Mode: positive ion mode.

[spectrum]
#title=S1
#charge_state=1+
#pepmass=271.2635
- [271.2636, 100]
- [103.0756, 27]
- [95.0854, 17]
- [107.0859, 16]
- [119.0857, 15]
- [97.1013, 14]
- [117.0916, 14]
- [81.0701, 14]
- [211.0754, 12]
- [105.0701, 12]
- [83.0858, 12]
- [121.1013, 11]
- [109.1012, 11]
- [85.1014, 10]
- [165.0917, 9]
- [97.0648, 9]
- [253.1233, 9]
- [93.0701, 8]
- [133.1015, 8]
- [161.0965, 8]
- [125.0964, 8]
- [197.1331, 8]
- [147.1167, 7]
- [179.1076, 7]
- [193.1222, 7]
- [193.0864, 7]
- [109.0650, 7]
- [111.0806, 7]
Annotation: Likely Methyl hexadecanoate, CCCCCCCCCCCCCCCC(=O)OC or a close isomer (C17H34O2, [M+H]+). (p = 0.80). Elutes at 0.1 min.
Peaks:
271.2636 = C17H35O2+ (precursor)
125.0964 = C8H13O+ loss of C9H22O
121.1013 = C9H13+ loss of C8H22O2
117.0916 = C6H13O2+ loss of C11H22
111.0806 = C7H11O+ loss of C10H24O
109.1012 = C8H13+ loss of C9H22O2
107.0859 = C8H11+ loss of C9H24O2
103.0756 = C5H11O2+ loss of C12H24
97.1013 = C7H13+ loss of C10H22O2
97.0648 = C6H9O+ loss of C11H26O
95.0854 = C7H11+ loss of C10H24O2
93.0701 = C7H9+ loss of C10H26O2
85.1014 = C6H13+ loss of C11H22O2
83.0858 = C6H11+ loss of C11H24O2
81.0701 = C6H9+ loss of C11H26O2
Chance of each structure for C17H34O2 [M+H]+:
Methyl hexadecanoate, CCCCCCCCCCCCCCCC(=O)OC 0.45
something else 0.55

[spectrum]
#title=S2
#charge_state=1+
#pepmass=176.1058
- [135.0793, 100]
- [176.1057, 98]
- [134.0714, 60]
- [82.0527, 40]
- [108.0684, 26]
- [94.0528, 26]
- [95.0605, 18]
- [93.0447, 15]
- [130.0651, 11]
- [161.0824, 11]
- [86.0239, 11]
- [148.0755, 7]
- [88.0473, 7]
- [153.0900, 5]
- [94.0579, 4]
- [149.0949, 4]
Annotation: Small ions: 161.0824 C8H9N4+, 148.0755 C9H10NO+, 134.0714 C7H8N3+, 130.0651 C9H8N+. Elutes at 0.5 min.

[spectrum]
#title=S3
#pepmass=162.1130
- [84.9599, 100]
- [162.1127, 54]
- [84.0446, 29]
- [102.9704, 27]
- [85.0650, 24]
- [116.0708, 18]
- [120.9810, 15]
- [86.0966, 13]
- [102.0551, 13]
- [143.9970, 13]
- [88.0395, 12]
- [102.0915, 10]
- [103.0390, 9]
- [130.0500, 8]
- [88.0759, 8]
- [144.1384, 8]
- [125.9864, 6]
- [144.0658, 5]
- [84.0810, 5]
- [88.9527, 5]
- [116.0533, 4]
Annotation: Tentative composition C7H16NO3+. Elutes at 0.7 min.

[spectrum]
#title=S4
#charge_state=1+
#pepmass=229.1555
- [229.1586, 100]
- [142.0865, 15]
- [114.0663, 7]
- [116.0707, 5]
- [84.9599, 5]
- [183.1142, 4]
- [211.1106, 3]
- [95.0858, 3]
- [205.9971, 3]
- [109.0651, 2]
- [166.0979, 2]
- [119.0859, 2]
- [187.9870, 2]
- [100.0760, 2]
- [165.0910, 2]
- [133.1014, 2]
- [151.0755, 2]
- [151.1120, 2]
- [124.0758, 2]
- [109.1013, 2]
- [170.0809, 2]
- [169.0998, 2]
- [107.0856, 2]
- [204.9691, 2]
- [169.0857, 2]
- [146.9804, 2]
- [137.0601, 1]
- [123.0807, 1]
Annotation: Losses from the precursor: C2H6O to 183.1142, C3H9N to 170.0809. Small ions: 151.1120 C10H15O+, 142.0865 C7H12NO2+, 124.0758 C7H10NO+, 123.0807 C8H11O+, 119.0859 C9H11+, 116.0707 C5H10NO2+, 109.1013 C8H13+, 109.0651 C7H9O+, 107.0856 C8H11+, 100.0760 C5H10NO+, 95.0858 C7H11+. Elutes at 0.7 min.

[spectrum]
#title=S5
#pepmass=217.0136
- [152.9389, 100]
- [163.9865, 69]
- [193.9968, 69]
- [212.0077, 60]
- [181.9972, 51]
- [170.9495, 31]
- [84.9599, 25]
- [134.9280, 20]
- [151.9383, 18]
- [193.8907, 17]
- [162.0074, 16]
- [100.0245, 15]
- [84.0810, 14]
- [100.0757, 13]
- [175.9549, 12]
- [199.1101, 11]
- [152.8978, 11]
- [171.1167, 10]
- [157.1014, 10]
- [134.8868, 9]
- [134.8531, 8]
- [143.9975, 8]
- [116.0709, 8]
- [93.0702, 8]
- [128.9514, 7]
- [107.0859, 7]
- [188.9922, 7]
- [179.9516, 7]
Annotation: Not annotated. Elutes at 0.7 min.

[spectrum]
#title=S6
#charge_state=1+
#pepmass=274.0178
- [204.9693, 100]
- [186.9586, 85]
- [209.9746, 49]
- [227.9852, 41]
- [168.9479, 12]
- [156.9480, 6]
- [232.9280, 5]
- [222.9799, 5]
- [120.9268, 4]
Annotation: Likely inorganic or metal-containing ion. (p = 0.80). Elutes at 0.7 min.

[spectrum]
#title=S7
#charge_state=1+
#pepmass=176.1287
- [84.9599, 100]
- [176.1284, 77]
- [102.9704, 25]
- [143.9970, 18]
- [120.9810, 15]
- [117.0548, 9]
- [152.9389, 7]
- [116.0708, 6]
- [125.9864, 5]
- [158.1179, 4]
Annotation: Composition C8H18NO3+; not identified further. Much of the strong signal is not assigned to this ion. Elutes at 0.7 min.

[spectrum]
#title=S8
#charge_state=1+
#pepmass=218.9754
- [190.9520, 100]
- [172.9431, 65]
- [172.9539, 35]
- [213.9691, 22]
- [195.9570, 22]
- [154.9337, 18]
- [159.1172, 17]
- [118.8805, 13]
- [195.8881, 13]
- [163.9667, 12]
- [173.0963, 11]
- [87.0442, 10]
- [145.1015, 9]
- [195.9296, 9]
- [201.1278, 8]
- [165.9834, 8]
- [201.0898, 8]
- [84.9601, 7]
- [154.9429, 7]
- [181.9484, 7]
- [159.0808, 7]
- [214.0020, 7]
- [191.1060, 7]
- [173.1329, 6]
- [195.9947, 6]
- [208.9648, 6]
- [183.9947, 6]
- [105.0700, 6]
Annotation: Likely inorganic or metal-containing ion. (p = 0.80). Elutes at 0.7 min.

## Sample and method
Source given for the study: environmental samples
Mass spectrometer: Q Exactive
Study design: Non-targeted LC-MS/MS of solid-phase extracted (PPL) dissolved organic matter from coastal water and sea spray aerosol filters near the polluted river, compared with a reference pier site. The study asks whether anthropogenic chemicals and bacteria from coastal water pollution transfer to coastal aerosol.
Material: coastal water dissolved organic matter (PPL extract)
Data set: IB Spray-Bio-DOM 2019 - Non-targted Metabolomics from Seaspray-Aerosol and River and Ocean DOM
